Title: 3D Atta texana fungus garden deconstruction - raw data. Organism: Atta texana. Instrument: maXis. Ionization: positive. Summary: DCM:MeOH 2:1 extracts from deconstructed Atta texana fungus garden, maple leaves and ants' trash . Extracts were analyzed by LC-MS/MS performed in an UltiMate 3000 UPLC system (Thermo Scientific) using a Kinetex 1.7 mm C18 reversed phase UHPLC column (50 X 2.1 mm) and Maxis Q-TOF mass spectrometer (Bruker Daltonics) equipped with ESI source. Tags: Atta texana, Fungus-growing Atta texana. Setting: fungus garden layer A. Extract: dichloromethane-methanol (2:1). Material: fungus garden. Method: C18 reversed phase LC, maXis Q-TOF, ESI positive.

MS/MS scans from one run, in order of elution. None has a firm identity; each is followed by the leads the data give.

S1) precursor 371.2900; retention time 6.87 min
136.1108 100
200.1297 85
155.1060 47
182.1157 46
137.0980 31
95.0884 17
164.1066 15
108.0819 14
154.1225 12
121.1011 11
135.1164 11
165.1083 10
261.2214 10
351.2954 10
Composition C20H39N2O4+; not identified further.

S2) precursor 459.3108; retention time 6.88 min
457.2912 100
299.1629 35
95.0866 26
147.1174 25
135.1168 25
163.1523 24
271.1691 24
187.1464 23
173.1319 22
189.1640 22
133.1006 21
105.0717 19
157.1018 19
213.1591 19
Ion formula probably C28H43O5+.

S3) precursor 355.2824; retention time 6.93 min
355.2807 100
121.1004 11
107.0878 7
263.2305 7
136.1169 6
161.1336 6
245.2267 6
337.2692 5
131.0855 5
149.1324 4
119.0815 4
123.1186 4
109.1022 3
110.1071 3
Low-mass fragments fit 149.1324 C11H17+, 131.0855 C10H11+, 121.1004 C9H13+, 119.0815 C4H11N2O2+. No formula scored well. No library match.

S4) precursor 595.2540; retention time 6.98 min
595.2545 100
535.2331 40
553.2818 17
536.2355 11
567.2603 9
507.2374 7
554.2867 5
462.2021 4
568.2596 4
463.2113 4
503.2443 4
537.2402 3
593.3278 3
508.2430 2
Likely formula C34H34N4O6 ([M+H]+, ion C34H35N4O6+). Class: Tetrapyrroles and derivatives.
Annotated peaks: 462.2021 = C26H28N3O5+; 507.2374 = C31H31N4O3+ loss of C3H4O3; 535.2331 = C32H31N4O4+ loss of C2H4O2; 567.2603 = C33H35N4O5+ loss of CO; 595.2545 = C34H35N4O6+ (precursor)

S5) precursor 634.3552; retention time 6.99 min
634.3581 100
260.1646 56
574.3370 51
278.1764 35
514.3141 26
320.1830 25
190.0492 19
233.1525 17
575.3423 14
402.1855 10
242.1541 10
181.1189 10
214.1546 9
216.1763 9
Ion formula probably C32H53NNaO10+.
Annotated peaks: 181.1189 = C9H18NaO2+; 190.0492 = C10H8NO3+; 233.1525 = C15H21O2+; 242.1541 = C16H20NO+; 260.1646 = C16H22NO2+; 320.1830 = C16H27NNaO4+; 634.3581 = C32H53NNaO10+ (precursor)

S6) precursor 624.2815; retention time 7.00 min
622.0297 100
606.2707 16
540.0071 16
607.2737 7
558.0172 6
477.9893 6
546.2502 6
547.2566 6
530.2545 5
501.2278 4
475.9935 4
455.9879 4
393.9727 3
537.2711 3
Ion formula probably C35H38N5O6+. This ion alone may not settle the call. Much of the strong signal is not assigned to this ion.

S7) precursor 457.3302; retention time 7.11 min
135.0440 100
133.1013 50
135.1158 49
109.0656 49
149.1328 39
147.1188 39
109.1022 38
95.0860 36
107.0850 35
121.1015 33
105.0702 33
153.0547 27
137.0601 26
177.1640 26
Composition C29H45O4+; not identified further. A better scan would help confirm this.
Annotated peaks: 95.0860 = C7H11+; 105.0702 = C8H9+; 107.0850 = C8H11+; 109.0656 = C7H9O+; 121.1015 = C9H13+; 133.1013 = C10H13+; 135.0440 = C8H7O2+; 135.1158 = C10H15+; 137.0601 = C8H9O2+; 149.1328 = C11H17+; 153.0547 = C8H9O3+; 177.1640 = C13H21+

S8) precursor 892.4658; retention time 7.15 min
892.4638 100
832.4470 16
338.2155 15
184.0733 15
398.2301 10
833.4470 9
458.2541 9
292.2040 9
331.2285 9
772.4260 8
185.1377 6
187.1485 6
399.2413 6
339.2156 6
Mass differences fit C2H4O2 to 832.4470. No formula scored well. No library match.

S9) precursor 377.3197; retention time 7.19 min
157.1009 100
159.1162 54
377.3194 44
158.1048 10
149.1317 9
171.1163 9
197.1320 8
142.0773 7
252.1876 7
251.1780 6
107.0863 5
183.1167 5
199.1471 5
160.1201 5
Ion formula probably C28H41+.
Annotated peaks: 107.0863 = C8H11+; 149.1317 = C11H17+; 157.1009 = C12H13+; 159.1162 = C12H15+; 171.1163 = C13H15+; 183.1167 = C14H15+; 197.1320 = C15H17+; 199.1471 = C15H19+; 251.1780 = C19H23+; 377.3194 = C28H41+ (precursor)

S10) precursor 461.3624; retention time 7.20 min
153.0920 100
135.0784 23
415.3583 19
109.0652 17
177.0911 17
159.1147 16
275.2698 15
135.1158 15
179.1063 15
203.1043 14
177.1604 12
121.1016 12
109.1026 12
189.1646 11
Ion formula probably C29H49O4+.

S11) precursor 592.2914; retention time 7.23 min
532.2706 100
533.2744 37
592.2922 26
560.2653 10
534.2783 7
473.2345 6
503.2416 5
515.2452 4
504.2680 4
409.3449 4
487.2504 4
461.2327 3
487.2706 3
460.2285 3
Likely formula C35H37N5O4 ([M+H]+, ion C35H38N5O4+). Class: Tetrapyrroles and derivatives.
Annotated peaks: 503.2416 = C32H31N4O2+ loss of C3H7NO2; 515.2452 = C33H31N4O2+ loss of C2H7NO2; 532.2706 = C33H34N5O2+ loss of C2H4O2; 560.2653 = C34H34N5O3+ loss of CH4O; 592.2922 = C35H38N5O4+ (precursor)

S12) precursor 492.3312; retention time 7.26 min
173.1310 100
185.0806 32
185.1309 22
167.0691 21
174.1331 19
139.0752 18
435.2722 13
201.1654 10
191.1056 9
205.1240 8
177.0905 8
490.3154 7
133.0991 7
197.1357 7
Ion formula probably C28H46NO6+.

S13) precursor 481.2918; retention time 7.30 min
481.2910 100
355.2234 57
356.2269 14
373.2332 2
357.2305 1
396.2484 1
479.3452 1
Likely formula C28H42O5 ([M+Na]+, ion C28H42NaO5+). Class: Prenol lipids.
Annotated peaks: 355.2234 = C21H32NaO3+; 373.2332 = C21H34NaO4+; 481.2910 = C28H42NaO5+ (precursor)
Possible structures for C28H42O5 [M+Na]+ (probability): Chaxine B, CC(C)C(C)C=CC(C)C1CCC2C(=CC(=O)OC3(C)CCC(O)CC3=O)C(=O)CCC21C 30%; CC(C)C(C)C=CC(C)C1CCC2C(=CC(=O)OC3CCC(C)(O)C(=O)C3)C(=O)CCC21C 5%; none of these 65%

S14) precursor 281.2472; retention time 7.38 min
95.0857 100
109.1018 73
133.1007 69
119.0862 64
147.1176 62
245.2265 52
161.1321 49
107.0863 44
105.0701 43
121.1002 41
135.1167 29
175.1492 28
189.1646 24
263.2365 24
Composition C18H33O2+; not identified further. Class: Fatty Acyls. A better scan would help confirm this.
Annotated peaks: 95.0857 = C7H11+; 105.0701 = C8H9+; 107.0863 = C8H11+; 109.1018 = C8H13+; 119.0862 = C9H11+; 121.1002 = C9H13+; 133.1007 = C10H13+; 135.1167 = C10H15+; 147.1176 = C11H15+; 245.2265 = C18H29+ loss of 2 H2O; 263.2365 = C18H31O+ loss of H2O

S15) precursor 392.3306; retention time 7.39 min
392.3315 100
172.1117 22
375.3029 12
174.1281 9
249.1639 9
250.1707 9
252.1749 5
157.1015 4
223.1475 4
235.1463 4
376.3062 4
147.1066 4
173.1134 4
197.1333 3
Ion formula probably C28H42N+.
Annotated peaks: 157.1015 = C12H13+; 172.1117 = C12H14N+; 174.1281 = C12H16N+; 197.1333 = C15H17+; 223.1475 = C17H19+; 249.1639 = C19H21+; 250.1707 = C19H22+•; 252.1749 = C18H22N+; 375.3029 = C28H39+ loss of NH3; 392.3315 = C28H42N+ (precursor)

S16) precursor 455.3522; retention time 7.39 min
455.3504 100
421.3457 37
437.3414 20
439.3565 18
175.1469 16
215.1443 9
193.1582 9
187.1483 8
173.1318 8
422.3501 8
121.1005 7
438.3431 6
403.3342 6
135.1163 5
Composition C30H47O3+; not identified further.

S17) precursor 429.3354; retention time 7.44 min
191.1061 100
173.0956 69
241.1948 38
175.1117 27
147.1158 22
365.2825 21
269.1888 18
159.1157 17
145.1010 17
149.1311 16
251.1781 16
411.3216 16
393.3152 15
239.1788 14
Likely formula C28H44O3 ([M+H]+, ion C28H45O3+).
Annotated peaks: 145.1010 = C11H13+; 147.1158 = C11H15+; 173.0956 = C12H13O+; 175.1117 = C12H15O+; 191.1061 = C12H15O2+; 239.1788 = C18H23+; 241.1948 = C18H25+; 269.1888 = C19H25O+; 365.2825 = C26H37O+ loss of C2H8O2; 393.3152 = C28H41O+ loss of 2 H2O
Possible structures for C28H44O3 [M+H]+ (probability): Ergosterol peroxide, CC(C)C(C)C=CC(C)C1CCC2C1(C)CCC1C23C=CC2(CC(O)CCC12C)OO3 24%; 3beta,5alpha-dihydroxyergosta-7,22-dien-6-one, CC(C)C(C)C=CC(C)C1CCC2C3=CC(=O)C4(O)CC(O)CCC4(C)C3CCC21C 22%; Ananstrep C, CC(C)C(C)C=CC(C)C1CCC2C3=C(CCC21C)C1(C)CCC(O)CC12OC2C3O 7%; none of these 47%

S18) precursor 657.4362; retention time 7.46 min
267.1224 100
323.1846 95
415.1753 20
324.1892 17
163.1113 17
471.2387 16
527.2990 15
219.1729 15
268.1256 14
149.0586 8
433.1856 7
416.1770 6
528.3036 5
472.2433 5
Tentatively CC(C)(C)c1cc(CCC(=O)OCC(CO)(CO)COC(=O)CCc2cc(C(C)(C)C)c(O)c(C(C)(C)C)c2)cc(C(C)(C)C)c1O (C39H60O8, [M+H]+). Class: Benzene and substituted derivatives.
Annotated peaks: 149.0586 = C9H9O2+; 163.1113 = C11H15O+; 267.1224 = C14H19O5+; 323.1846 = C18H27O5+; 415.1753 = C23H27O7+; 433.1856 = C23H29O8+; 471.2387 = C27H35O7+; 527.2990 = C31H43O7+
Possible structures for C39H60O8 [M+H]+ (probability): CC(C)(C)c1cc(CCC(=O)OCC(CO)(CO)COC(=O)CCc2cc(C(C)(C)C)c(O)c(C(C)(C)C)c2)cc(C(C)(C)C)c1O 65%; CC(C)(C)c1cc(CCC(=O)OCC(C)(COC(=O)CCc2cc(C(C)(C)C)c(O)c(C(C)(C)C)c2)C(O)O)cc(C(C)(C)C)c1O 7%; none of these 28%

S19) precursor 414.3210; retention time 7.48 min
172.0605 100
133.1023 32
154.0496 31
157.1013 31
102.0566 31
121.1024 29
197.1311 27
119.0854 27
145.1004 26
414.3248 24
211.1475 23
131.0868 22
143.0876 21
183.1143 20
Ion formula probably C23H44NO5+.

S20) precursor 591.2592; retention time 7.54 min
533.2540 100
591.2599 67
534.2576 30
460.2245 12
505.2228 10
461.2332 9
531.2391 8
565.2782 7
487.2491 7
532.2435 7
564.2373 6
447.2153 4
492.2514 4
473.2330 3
Ion formula probably C35H35N4O5+. This ion alone may not settle the call.
Annotated peaks: 505.2228 = C31H29N4O3+ loss of C4H6O2; 531.2391 = C33H31N4O3+ loss of C2H4O2; 533.2540 = C33H33N4O3+ loss of C2H2O2; 591.2599 = C35H35N4O5+ (precursor)

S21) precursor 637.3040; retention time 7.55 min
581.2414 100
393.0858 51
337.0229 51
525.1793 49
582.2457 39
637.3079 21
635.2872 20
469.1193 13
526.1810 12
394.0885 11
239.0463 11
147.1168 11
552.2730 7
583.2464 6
Ion formula probably C33H51O8P2+.
Annotated peaks: 147.1168 = C11H15+; 239.0463 = C11H12O4P+; 337.0229 = C11H15O8P2+; 393.0858 = C15H23O8P2+; 469.1193 = C21H27O8P2+; 525.1793 = C25H35O8P2+; 581.2414 = C29H43O8P2+ loss of C4H8; 637.3079 = C33H51O8P2+ (precursor)
Possible structures for C33H50O8P2 [M+H]+ (probability): CC(C)(C)c1ccc(OP2(=O)OCC3(CO2)COP(=O)(Oc2ccc(C(C)(C)C)cc2C(C)(C)C)OC3)c(C(C)(C)C)c1 47%; none of these 53%

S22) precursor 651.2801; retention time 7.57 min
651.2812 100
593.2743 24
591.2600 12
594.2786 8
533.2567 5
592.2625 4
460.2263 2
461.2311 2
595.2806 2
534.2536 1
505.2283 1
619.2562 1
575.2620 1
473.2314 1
Ion formula probably C37H39N4O7+. A better scan would help confirm this.
Annotated peaks: 460.2263 = C32H30NO2+; 505.2283 = C36H29N2O+; 533.2567 = C33H33N4O3+; 591.2600 = C35H35N4O5+ loss of C2H4O2; 593.2743 = C35H37N4O5+ loss of C2H2O2; 619.2562 = C36H35N4O6+ loss of CH4O; 651.2812 = C37H39N4O7+ (precursor)

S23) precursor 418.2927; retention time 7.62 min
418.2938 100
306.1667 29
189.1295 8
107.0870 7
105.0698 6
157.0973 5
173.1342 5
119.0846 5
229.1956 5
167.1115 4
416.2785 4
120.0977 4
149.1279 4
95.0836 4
Low-mass fragments fit 157.0973 C7H13N2O2+, 149.1279 C6H17N2O2+, 119.0846 C9H11+, 105.0698 C8H9+. No formula scored well. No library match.

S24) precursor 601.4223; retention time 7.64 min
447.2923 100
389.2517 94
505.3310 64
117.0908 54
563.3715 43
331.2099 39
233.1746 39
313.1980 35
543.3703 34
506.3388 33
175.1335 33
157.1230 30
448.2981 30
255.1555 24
Ion formula probably C40H57O4+. A better scan would help confirm this.

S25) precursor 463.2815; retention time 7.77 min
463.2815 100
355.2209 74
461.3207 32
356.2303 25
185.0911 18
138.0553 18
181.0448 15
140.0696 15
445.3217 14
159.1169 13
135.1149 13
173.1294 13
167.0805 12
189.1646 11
Ion formula probably C28H40NaO4+. A better scan would help confirm this.

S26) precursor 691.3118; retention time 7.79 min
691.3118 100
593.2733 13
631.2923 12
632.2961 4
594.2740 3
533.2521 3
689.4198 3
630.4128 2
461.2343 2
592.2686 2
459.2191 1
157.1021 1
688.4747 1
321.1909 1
Mass differences fit C2H4O2 to 631.2923. No formula scored well. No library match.

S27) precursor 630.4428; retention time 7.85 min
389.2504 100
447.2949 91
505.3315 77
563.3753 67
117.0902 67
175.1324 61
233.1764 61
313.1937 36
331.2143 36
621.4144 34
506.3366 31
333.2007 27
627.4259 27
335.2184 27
No formula scored well. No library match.

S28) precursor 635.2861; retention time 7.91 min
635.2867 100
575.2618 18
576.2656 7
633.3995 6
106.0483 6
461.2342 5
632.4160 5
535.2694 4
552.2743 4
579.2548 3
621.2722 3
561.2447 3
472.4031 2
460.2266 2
Ion formula probably C37H39N4O6+. A better scan would help confirm this.
Annotated peaks: 460.2266 = C32H30NO2+; 535.2694 = C33H35N4O3+; 552.2743 = C35H38NO5+ loss of C2HN3O; 575.2618 = C35H35N4O4+ loss of C2H4O2; 621.2722 = C36H37N4O6+ loss of CH2; 635.2867 = C37H39N4O6+ (precursor)

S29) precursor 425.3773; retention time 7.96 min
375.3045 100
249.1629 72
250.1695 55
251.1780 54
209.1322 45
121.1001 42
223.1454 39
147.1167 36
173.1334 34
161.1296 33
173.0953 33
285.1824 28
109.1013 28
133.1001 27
Composition C30H49O+; not identified further. A better scan would help confirm this.
